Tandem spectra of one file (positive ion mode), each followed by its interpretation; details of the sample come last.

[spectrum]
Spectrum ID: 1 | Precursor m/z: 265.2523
95.085,"86"(C7H11+ loss of C11H22O) 97.101,"87"(C7H13+ loss of C11H20O) 109.101,"71"(C8H13+ loss of C10H20O) 111.117,"58"(C8H15+ loss of C10H18O) 135.117,"73"(C10H15+ loss of C8H18O)
149.133,"53"(C11H17+ loss of C7H16O) 222.977,"199" 223.978,"152" 247.242,"190"(C18H31+ loss of H2O) 265.253,"1000"(C18H33O+ precursor)
ID: Composition C18H33O+; not identified further. Estimated probability 1.00. It comes off at 43.0 min.

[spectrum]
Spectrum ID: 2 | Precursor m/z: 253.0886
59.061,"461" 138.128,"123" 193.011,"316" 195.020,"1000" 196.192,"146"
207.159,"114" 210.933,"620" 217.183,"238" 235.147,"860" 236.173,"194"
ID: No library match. Formula: undetermined. It comes off at 47.8 min.

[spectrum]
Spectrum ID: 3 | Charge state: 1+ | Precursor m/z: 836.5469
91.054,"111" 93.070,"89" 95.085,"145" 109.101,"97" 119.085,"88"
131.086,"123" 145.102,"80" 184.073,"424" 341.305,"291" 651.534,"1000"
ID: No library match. Formula: undetermined. Low-mass fragments fit 145.102 C11H13+, 131.086 C10H11+, 119.085 C9H11+, 109.101 C8H13+, 95.085 C7H11+, 93.070 C7H9+, 91.054 C7H7+. It comes off at 50.2 min.

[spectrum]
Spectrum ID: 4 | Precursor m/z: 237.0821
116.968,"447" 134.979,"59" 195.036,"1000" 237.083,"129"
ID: Reads as calcium adduct ion (CaC8H21O3S+). Estimated probability 0.93. It comes off at 51.2 min.

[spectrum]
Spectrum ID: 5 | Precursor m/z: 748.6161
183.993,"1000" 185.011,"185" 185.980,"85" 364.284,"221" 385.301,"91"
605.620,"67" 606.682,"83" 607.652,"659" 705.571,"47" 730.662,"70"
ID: Ion formula probably C42H87NO7P+. This scan alone may not settle the call. It comes off at 60.2 min.

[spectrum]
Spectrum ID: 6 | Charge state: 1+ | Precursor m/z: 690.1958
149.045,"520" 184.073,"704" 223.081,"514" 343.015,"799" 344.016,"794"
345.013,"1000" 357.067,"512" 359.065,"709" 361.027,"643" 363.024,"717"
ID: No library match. Formula: undetermined. Low-mass fragments fit 149.045 C5H9O5+. It comes off at 61.5 min.

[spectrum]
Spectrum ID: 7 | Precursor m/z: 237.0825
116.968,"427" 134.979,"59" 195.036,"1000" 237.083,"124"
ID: Reads as calcium adduct ion (CaC8H21O3S+). Estimated probability 0.93. It comes off at 62.1 min.

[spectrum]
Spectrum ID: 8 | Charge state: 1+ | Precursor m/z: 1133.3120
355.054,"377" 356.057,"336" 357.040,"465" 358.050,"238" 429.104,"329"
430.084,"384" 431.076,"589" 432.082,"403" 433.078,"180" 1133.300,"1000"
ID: Likely siloxane background ion. This scan alone may not settle the call. Estimated probability 0.93. It comes off at 69.0 min.

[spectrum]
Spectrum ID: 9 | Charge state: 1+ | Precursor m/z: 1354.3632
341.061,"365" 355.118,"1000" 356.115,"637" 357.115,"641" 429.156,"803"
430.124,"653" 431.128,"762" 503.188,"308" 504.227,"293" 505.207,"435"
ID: Likely siloxane background ion. This scan alone may not settle the call. Estimated probability 0.93. It comes off at 70.5 min.

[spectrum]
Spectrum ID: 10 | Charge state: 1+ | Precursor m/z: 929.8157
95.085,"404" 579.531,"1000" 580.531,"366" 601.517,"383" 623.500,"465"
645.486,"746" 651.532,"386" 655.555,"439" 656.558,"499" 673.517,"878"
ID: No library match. Formula: undetermined. Low-mass fragments fit 95.085 C7H11+. It comes off at 71.1 min.

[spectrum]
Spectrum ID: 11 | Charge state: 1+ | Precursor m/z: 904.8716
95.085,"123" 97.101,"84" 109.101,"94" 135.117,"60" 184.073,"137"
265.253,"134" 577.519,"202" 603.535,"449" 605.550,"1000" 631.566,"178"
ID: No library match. Formula: undetermined. Low-mass fragments fit 135.117 C10H15+, 109.101 C8H13+, 97.101 C7H13+, 95.085 C7H11+. It comes off at 73.5 min.

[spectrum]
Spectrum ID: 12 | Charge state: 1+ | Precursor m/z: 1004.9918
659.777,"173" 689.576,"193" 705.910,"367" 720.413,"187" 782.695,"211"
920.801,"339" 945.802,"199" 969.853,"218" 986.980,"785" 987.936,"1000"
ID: Ion formula probably C65H130NO5+. It comes off at 76.0 min.

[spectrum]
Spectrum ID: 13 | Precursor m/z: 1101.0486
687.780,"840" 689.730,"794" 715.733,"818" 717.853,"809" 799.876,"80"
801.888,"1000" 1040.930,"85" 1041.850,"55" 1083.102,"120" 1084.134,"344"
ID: Ion formula probably C71H138NO6+. It comes off at 76.0 min.

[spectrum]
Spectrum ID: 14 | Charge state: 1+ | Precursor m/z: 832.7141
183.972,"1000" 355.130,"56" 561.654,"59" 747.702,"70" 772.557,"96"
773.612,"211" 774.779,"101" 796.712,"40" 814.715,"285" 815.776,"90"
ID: Ion formula probably C48H99NO7P+. Much of the strong signal is not assigned to this ion. It comes off at 77.0 min.

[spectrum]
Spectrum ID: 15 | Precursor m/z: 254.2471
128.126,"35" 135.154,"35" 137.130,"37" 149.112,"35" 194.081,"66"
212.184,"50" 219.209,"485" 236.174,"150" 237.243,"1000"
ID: Composition C16H32NO+; not identified further. This scan alone may not settle the call. It comes off at 78.1 min.

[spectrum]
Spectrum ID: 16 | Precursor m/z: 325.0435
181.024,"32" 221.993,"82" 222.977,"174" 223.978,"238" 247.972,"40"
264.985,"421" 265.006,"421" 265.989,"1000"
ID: Reads as calcium adduct ion (CaC16H15NO2S+). Estimated probability 0.63. It comes off at 80.1 min.

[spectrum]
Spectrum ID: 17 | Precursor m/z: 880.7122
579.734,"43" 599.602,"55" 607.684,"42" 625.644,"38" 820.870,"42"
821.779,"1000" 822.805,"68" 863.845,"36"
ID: Ion formula probably C50H100NNaO7P+. This scan alone may not settle the call. Much of the strong signal is not assigned to this ion. It comes off at 80.3 min.

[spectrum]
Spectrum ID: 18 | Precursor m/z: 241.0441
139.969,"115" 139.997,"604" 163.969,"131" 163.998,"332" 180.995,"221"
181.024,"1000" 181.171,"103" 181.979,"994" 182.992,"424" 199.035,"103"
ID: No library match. Formula: undetermined. Losses from the precursor: C2H2O to 199.035, C2H4O2 to 181.024. It comes off at 81.0 min.

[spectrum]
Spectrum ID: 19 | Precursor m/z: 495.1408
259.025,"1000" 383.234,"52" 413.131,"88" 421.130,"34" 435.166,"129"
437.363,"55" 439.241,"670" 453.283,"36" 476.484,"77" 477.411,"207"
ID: Ion formula probably C23H25ClN4NaO5+. Another ion of the same compound would help confirm this. It comes off at 83.4 min.

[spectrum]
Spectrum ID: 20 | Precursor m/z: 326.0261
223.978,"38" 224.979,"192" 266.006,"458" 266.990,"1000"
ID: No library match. Candidate ion formulas, none certain: C14H7F3NO5+, score 0.32. Losses from the precursor: C2H4O2 to 266.006. It comes off at 83.5 min.

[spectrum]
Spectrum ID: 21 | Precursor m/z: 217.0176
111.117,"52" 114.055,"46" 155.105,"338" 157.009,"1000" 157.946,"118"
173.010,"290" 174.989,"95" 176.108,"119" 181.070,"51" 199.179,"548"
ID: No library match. Formula: undetermined. Losses from the precursor: C3H9N to 157.946. It comes off at 90.0 min.

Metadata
Organism: Homo sapiens
Instrument: LTQ Orbitrap Velos
Material: Calu-3 2B4 cells
Time: 3 hours
Treatment: MERS-CoV expressing RFP infection
Method: lipidomics, positive mode
Data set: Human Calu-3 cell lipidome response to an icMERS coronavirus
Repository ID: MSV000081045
